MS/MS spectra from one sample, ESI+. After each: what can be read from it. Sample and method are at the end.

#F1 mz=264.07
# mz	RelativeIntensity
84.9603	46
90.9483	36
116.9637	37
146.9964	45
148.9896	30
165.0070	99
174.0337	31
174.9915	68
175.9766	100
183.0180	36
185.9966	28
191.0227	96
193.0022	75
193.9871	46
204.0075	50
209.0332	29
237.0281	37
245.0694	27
Probably not a sample metabolite as such: iron adduct ion, FeC7H20N4OS+. (p = 0.83). Retention 17.1 min.

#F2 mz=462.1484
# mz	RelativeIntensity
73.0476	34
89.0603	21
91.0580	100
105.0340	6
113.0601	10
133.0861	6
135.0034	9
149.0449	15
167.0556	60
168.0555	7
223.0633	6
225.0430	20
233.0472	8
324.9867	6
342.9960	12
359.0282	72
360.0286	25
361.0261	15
Likely siloxane background ion. (p = 0.95). Retention 17.2 min.

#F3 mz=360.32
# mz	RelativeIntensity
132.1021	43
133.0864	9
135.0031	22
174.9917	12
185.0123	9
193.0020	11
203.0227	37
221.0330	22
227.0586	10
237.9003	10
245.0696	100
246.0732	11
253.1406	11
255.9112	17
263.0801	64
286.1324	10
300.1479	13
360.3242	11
By mass alone: 133.0864 C6H13O3+, 132.1021 C6H14NO2+. Retention 17.1 min.

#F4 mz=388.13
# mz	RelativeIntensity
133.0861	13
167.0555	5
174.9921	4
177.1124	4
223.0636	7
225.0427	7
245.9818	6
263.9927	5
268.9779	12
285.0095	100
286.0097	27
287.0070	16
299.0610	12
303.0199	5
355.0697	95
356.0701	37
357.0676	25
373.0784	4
Likely siloxane background ion. (p = 0.95). Retention 17.1 min.

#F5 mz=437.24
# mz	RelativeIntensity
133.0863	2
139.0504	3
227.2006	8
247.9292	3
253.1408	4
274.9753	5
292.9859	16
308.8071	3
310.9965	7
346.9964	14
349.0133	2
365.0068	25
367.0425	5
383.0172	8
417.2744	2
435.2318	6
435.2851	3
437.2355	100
By mass alone: 139.0504 C6H7N2O2+, 133.0863 C6H13O3+. Retention 17.1 min.

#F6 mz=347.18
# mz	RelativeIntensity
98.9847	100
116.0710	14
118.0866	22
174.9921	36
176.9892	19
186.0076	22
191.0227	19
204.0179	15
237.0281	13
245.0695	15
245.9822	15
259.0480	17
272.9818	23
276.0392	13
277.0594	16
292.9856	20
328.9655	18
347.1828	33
By mass alone: 118.0866 C5H12NO2+, 116.0710 C5H10NO2+. Retention 17.1 min.

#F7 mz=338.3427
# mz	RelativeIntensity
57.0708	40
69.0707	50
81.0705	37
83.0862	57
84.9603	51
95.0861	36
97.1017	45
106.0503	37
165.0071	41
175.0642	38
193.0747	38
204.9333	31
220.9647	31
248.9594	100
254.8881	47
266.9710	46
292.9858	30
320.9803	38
By mass alone: 106.0503 C3H8NO3+, 97.1017 C7H13+, 95.0861 C7H11+, 83.0862 C6H11+, 81.0705 C6H9+, 69.0707 C5H9+. Retention 17.1 min.

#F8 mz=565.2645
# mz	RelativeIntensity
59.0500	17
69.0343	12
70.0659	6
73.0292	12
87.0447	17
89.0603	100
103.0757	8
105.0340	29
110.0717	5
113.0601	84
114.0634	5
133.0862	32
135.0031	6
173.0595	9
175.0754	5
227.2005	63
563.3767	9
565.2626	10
By mass alone: 133.0862 C6H13O3+, 113.0601 C6H9O2+, 110.0717 C5H8N3+, 103.0757 C5H11O2+, 89.0603 C4H9O2+, 87.0447 C4H7O2+, 73.0292 C3H5O2+, 70.0659 C4H8N+, 69.0343 C4H5O+, 59.0500 C3H7O+. Often a marker: 133.0862 (polyethylene glycol unit), 89.0603 (polyethylene glycol unit); isomers are possible. Retention 17.1 min.

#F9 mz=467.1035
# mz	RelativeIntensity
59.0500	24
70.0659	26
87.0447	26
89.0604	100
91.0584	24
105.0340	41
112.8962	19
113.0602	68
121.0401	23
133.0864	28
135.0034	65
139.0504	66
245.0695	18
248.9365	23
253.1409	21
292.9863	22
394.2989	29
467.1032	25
By mass alone: 139.0504 C6H7N2O2+, 133.0864 C6H13O3+, 113.0602 C6H9O2+, 89.0604 C4H9O2+, 87.0447 C4H7O2+, 70.0659 C4H8N+. Often a marker: 133.0864 (polyethylene glycol unit), 89.0604 (polyethylene glycol unit), 70.0659 (proline immonium); isomers are possible. Retention 17.1 min.

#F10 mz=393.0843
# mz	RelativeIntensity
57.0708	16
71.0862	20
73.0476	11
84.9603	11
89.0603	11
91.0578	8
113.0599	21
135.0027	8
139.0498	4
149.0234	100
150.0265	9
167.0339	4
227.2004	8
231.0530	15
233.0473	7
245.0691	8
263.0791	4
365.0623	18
By mass alone: 113.0599 C6H9O2+, 89.0603 C4H9O2+, 71.0862 C5H11+. Retention 17.2 min.

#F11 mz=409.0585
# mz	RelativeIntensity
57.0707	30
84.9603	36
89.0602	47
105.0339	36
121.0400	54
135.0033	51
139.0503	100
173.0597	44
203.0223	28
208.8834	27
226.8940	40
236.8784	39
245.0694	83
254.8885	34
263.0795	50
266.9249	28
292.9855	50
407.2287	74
By mass alone: 139.0503 C6H7N2O2+, 89.0602 C4H9O2+, 57.0707 C4H9+. Often a marker: 89.0602 (polyethylene glycol unit); isomers are possible. Retention 17.1 min.

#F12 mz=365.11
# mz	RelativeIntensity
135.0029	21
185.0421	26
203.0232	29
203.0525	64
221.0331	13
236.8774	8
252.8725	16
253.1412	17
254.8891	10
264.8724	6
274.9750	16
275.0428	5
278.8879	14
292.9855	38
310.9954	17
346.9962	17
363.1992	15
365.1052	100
Not annotated. Retention 17.1 min.

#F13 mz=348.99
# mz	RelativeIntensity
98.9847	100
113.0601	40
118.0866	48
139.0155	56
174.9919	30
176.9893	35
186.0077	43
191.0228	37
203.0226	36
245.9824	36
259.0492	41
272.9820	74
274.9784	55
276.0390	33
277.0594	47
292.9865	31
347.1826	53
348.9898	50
By mass alone: 118.0866 C5H12NO2+, 113.0601 C6H9O2+. Retention 17.1 min.

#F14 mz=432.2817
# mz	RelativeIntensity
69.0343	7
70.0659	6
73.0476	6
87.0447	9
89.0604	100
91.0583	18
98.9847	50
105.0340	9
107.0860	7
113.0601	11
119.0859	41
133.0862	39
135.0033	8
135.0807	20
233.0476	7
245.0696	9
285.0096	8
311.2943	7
By mass alone: 135.0807 C9H11O+, 133.0862 C6H13O3+, 119.0859 C9H11+, 113.0601 C6H9O2+, 107.0860 C8H11+, 89.0604 C4H9O2+, 87.0447 C4H7O2+, 70.0659 C4H8N+, 69.0343 C4H5O+. Often a marker: 133.0862 (polyethylene glycol unit), 89.0604 (polyethylene glycol unit); isomers are possible. Retention 17.2 min.

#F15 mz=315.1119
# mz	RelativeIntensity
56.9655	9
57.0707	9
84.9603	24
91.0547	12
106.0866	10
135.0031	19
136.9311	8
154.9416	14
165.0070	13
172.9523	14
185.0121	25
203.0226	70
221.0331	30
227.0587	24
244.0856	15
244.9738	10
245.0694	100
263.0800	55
Likely metal adduct ion. (p = 0.51). Retention 17.1 min.

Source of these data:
Organism: Theonella swinhoei
MS platform: Q Exactive
Preparation in this study: Sponge extracts analysed by LC-MS on a Q Exactive; extraction phases and collision energy settings varied between runs.
Study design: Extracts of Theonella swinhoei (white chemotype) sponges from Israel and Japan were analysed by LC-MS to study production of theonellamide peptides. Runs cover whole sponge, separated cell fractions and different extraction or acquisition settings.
Title: Theonella swinhoei (white chemotype)
Repository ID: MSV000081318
